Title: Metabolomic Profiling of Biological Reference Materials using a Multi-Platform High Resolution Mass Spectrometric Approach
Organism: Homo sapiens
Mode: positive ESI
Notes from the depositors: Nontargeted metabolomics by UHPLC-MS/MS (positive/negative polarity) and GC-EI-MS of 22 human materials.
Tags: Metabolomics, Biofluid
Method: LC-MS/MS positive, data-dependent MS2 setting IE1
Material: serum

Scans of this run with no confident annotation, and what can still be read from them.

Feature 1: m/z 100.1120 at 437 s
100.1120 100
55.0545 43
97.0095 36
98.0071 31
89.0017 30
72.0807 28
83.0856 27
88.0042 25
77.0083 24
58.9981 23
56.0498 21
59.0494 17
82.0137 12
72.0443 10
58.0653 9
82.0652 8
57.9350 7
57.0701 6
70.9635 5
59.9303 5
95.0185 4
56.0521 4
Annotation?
Ion C6H14N+, likely [M+H]+ of C6H13N; structure open.

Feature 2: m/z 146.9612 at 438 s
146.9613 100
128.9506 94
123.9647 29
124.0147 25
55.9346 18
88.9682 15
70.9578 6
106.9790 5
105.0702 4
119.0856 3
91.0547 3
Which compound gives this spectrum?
Likely inorganic or metal-containing ion. (p = 0.80)

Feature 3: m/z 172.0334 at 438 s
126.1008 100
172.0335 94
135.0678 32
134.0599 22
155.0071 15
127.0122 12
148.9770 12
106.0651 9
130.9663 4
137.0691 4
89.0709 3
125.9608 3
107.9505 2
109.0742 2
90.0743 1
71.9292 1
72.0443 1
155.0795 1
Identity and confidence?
The ion is C8H9ClNO+. What was isolated is the M+2 isotope of that ion.
